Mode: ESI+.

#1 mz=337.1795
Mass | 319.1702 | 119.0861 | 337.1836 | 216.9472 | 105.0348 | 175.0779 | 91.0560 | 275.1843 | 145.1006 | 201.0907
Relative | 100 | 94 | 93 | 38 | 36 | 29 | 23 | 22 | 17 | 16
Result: Mass differences fit H2O to 319.1702. Low-mass fragments fit 145.1006 C11H13+, 119.0861 C9H11+. Retention 0.8 min.

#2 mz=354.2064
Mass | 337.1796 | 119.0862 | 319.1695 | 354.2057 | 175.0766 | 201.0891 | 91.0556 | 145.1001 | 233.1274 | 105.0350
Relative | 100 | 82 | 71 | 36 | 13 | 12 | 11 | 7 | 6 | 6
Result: Likely formula C22H24O3 ([M+NH4]+, ion C22H28NO3+). Retention 0.8 min.
Peaks:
119.0862: C9H11+
145.1001: C11H13+
175.0766: C11H11O2+
319.1695: C22H23O2+ (H2O + NH3 lost)
337.1796: C22H25O3+ (NH3 lost)
354.2057: C22H28NO3+ precursor

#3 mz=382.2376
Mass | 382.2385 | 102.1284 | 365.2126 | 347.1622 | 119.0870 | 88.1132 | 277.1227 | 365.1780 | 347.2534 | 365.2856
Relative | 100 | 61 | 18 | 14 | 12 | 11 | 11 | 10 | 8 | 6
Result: Ion formula probably C24H32NO3+. Retention 0.8 min.
Peaks:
88.1132: C5H14N+
102.1284: C6H16N+
365.2126: C24H29O3+ (NH3 lost)
382.2385: C24H32NO3+ precursor
Structure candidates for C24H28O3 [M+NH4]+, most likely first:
Spirorenone, CC12C=CC(=O)C=C1C1CC1C1C2CCC2(C)C1C1CC1C21CCC(=O)O1, p=0.22
not listed, p=0.78

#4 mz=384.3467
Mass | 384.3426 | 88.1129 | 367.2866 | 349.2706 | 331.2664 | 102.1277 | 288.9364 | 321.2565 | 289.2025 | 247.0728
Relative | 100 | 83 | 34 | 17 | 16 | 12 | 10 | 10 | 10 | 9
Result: Low-mass fragments fit 102.1277 C6H16N+, 88.1129 C5H14N+. Retention 0.8 min.

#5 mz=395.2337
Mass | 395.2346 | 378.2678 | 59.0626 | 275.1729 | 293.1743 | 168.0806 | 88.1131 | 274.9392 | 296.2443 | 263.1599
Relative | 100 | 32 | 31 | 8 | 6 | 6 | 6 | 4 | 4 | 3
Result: Ion formula probably C24H31N2O3+. Another ion of the same compound would help confirm this. Retention 0.8 min.

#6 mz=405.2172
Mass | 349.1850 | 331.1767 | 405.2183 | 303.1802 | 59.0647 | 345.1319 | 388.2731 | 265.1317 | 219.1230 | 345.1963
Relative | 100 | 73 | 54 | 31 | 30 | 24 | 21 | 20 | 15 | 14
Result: Composition C25H29N2O3+; not identified further. Another ion of the same compound would help confirm this. Retention 0.8 min.

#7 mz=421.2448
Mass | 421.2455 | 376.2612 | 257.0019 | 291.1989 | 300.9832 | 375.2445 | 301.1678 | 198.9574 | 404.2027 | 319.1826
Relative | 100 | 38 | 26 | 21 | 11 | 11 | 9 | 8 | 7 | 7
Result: Ion formula probably C21H33N4O5+. Another ion of the same compound would help confirm this. Retention 0.8 min.

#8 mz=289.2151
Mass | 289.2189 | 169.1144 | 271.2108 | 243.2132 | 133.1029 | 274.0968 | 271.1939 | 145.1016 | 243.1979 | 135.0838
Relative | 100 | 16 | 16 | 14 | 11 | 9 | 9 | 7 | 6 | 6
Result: Low-mass fragments fit 145.1016 C11H13+. Retention 0.9 min.

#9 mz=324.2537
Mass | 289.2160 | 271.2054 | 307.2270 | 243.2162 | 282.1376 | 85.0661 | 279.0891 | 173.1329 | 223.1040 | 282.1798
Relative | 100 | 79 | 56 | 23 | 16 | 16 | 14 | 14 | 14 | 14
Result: Mass differences fit NH3 to 307.2270, H2O + NH3 to 289.2160. Ranked ion formulas (unconfirmed): C19H34NO3+ (43% of fragment height). Assuming C19H34NO3+: assigned ions: 307.2270 C19H31O3+, 289.2160 C19H29O2+, 271.2054 C19H27O+, 173.1329 C13H17+. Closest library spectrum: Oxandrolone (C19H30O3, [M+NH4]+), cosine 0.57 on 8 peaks; too weak to name it. Retention 0.9 min.

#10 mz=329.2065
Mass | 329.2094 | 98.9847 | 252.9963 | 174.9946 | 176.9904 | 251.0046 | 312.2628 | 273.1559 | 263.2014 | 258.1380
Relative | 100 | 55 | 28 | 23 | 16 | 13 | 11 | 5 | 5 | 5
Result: Composition C19H30NaO3+; not identified further. Another ion of the same compound would help confirm this. Retention 0.9 min.

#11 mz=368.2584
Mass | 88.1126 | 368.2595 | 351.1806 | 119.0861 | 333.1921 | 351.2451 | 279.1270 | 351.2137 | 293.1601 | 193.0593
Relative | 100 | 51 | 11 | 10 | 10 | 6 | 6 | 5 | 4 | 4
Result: Low-mass fragments fit 119.0861 C9H11+, 88.1126 C5H14N+. Ranked ion formulas (unconfirmed): C24H34NO2+ (31% of fragment height). Retention 0.9 min.

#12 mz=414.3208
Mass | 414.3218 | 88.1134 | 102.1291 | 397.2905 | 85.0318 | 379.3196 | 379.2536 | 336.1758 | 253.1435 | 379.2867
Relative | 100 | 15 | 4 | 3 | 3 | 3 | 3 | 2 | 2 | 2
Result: Ion formula probably C23H44NO5+. Retention 0.9 min.

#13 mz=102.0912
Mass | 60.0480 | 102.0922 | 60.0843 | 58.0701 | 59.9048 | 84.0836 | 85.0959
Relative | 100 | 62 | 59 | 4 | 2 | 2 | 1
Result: Ion formula probably C5H12NO+. Retention 0.9 min.

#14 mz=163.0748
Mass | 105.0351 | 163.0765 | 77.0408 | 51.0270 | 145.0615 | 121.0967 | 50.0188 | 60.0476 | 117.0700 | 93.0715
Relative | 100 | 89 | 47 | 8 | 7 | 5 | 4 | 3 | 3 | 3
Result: Ion formula probably C10H11O2+. Possibly formed in the source. Some main peaks are unassigned, so the spectrum may be mixed. Retention 0.9 min.

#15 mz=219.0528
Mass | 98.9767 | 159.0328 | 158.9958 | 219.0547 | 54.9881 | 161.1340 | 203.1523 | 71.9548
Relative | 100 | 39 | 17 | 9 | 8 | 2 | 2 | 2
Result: Reads as metal adduct ion. Retention 0.9 min.

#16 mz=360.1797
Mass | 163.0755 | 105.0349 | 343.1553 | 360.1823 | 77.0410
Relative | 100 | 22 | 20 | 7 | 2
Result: [M+NH4]+ of C20H22O5; a weak lead is Di(propylene glycol) dibenzoate, CC(COCC(C)OC(=O)c1ccccc1)OC(=O)c1ccccc1 or something close to it. Retention 0.9 min.
Peaks:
163.0755: C10H11O2+
343.1553: C20H23O5+ (NH3 lost)
360.1823: C20H26NO5+ precursor
Structure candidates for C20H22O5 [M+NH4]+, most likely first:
Di(propylene glycol) dibenzoate, CC(COCC(C)OC(=O)c1ccccc1)OC(=O)c1ccccc1, p=0.40
3-(3-benzoyloxypropoxy)propyl benzoate, O=C(OCCCOCCCOC(=O)c1ccccc1)c1ccccc1, p=0.08
2-(2-benzoyloxypropoxy)propyl benzoate, CC(COC(=O)c1ccccc1)OCC(C)OC(=O)c1ccccc1, p=0.04
2-(1-benzoyloxypropan-2-yloxy)propyl benzoate, CC(COC(=O)c1ccccc1)OC(C)COC(=O)c1ccccc1, p=0.03
not listed, p=0.45

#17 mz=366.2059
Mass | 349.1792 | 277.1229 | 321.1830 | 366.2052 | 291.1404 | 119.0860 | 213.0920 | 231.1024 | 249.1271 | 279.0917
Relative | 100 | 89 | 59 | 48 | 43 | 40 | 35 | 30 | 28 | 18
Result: Mass differences fit NH3 to 349.1792. Low-mass fragments fit 119.0860 C9H11+. Ranked ion formulas (unconfirmed): C15H32N3O5S+ (82% of fragment height). Retention 0.9 min.

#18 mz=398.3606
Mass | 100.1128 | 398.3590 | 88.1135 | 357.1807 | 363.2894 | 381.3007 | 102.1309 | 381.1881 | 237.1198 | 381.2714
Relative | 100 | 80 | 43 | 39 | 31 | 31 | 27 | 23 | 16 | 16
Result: Ion formula probably C24H48NO3+. Retention 0.9 min.

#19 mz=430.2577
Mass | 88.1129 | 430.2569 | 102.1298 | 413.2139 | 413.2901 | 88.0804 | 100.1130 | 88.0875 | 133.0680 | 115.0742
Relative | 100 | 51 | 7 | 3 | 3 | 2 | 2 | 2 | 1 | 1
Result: Low-mass fragments fit 88.1129 C5H14N+. Ranked ion formulas (unconfirmed): C25H36NO5+ (53% of fragment height). Retention 0.9 min.

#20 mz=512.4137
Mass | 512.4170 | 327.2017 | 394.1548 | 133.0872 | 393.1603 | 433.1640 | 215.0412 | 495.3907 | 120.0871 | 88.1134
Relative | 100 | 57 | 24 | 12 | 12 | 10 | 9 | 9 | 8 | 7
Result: Ion formula probably C26H58NO8+. A better scan would help confirm this. Retention 0.9 min.

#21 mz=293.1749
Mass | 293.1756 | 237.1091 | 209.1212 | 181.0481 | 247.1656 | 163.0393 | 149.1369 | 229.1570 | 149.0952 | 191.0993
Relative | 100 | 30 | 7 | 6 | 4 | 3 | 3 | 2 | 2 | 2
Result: Ion formula probably C17H25O4+. A better scan would help confirm this. Retention 1.0 min.

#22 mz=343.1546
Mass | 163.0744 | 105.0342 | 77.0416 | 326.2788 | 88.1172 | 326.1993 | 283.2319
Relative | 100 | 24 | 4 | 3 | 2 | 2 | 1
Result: [M+H]+ of C20H22O5; best candidate, uncertain: Di(propylene glycol) dibenzoate, CC(COCC(C)OC(=O)c1ccccc1)OC(=O)c1ccccc1. Class: Benzene and substituted derivatives. Retention 1.0 min.
Peaks:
105.0342: C7H5O+
163.0744: C10H11O2+
Structure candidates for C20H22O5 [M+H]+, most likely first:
Di(propylene glycol) dibenzoate, CC(COCC(C)OC(=O)c1ccccc1)OC(=O)c1ccccc1, p=0.69
2-(2-benzoyloxypropoxy)propyl benzoate, CC(COC(=O)c1ccccc1)OCC(C)OC(=O)c1ccccc1, p=0.09
3-(3-benzoyloxypropoxy)propyl benzoate, O=C(OCCCOCCCOC(=O)c1ccccc1)c1ccccc1, p=0.08
2-(1-benzoyloxypropan-2-yloxy)propyl benzoate, CC(COC(=O)c1ccccc1)OC(C)COC(=O)c1ccccc1, p=0.08
not listed, p=0.06

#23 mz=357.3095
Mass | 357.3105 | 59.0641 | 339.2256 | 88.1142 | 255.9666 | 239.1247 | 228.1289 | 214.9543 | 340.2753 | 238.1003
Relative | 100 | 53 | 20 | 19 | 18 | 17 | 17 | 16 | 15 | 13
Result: Ion formula probably C20H41N2O3+. Another ion of the same compound would help confirm this. Retention 1.0 min.

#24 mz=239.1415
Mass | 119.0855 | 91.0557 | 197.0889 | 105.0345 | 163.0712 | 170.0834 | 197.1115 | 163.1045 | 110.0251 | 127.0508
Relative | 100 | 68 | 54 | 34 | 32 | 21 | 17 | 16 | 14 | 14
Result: Low-mass fragments fit 119.0855 C9H11+. Retention 1.0 min.

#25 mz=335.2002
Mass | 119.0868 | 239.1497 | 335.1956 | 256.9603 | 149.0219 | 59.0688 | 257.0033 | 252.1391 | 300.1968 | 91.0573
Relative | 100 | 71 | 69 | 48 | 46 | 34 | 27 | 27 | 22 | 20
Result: Ion formula probably C18H32NaO2S+. Another ion of the same compound would help confirm this. Retention 1.0 min.

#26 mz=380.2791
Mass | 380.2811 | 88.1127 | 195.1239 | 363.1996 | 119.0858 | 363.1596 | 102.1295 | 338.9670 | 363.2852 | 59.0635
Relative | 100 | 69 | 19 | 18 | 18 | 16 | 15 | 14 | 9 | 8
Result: Ion formula probably C22H38NO4+. Retention 1.0 min.

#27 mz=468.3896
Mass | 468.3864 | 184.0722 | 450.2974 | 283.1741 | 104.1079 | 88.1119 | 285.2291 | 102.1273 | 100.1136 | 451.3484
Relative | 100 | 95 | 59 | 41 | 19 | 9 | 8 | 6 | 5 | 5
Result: Low-mass fragments fit 104.1079 C5H14NO+, 102.1273 C6H16N+, 88.1119 C5H14N+. Retention 1.0 min.

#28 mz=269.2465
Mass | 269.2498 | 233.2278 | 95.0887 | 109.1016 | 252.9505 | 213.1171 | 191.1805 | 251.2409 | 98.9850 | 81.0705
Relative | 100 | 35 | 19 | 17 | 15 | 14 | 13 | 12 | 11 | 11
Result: Composition C17H33O2+; not identified further. Retention 1.0 min.

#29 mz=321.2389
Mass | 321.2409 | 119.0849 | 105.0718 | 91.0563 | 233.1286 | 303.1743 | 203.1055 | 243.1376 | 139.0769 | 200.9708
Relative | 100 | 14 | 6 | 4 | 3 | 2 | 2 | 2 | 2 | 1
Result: Composition C18H34NaO3+; not identified further. Another ion of the same compound would help confirm this. Retention 1.0 min.

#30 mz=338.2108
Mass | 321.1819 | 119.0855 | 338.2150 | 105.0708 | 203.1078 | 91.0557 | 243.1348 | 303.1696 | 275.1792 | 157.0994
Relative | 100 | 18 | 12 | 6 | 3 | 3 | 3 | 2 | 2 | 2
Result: Low-mass fragments fit 119.0855 C9H11+, 105.0708 C8H9+. Retention 1.1 min.

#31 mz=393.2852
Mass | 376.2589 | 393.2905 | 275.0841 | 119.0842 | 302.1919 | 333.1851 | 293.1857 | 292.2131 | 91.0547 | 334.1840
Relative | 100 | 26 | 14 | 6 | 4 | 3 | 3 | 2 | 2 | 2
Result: [M+NH4]+ of C21H33N3O3; best candidate, uncertain: CC(C)(C)C(=O)Nc1cc(NC(=O)C(C)(C)C)cc(NC(=O)C(C)(C)C)c1. Class: Benzene and substituted derivatives. A better scan would help confirm this. Retention 1.1 min.
Peaks:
376.2589: C21H34N3O3+ (NH3 lost)
393.2905: C21H37N4O3+ precursor
Structure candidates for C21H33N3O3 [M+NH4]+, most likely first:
CC(C)(C)C(=O)Nc1cc(NC(=O)C(C)(C)C)cc(NC(=O)C(C)(C)C)c1, p=0.60
N-[3,5-bis(2-methylbutanoylamino)phenyl]-2-methylbutanamide, CCC(C)C(=O)Nc1cc(NC(=O)C(C)CC)cc(NC(=O)C(C)CC)c1, p=0.04
not listed, p=0.36

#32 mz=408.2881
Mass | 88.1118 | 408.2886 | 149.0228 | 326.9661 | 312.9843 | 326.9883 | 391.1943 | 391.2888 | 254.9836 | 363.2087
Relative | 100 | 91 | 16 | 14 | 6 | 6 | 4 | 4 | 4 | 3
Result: Low-mass fragments fit 88.1118 C5H14N+. Ranked ion formulas (unconfirmed): C27H38NO2+ (39% of fragment height). Retention 1.1 min.

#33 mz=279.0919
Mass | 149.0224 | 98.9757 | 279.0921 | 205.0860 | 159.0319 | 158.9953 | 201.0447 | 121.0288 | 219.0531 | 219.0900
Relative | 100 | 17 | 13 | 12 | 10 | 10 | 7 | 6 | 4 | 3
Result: Ion formula probably C18H16OP+. The call may need more than this one scan. Some main peaks are unassigned, so the spectrum may be mixed. Retention 1.1 min.

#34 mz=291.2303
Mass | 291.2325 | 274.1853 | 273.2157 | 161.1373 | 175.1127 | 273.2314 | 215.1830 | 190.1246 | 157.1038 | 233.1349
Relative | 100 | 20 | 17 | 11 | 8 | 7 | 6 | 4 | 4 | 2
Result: Ion formula probably C19H31O2+. A better scan would help confirm this. Retention 1.1 min.

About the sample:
Source: Mus musculus
Study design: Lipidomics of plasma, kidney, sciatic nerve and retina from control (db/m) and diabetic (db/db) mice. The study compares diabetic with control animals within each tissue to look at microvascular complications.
Enos background: +/+
Material: plasma
Health: diabetic
Genotype: db/db
Dataset: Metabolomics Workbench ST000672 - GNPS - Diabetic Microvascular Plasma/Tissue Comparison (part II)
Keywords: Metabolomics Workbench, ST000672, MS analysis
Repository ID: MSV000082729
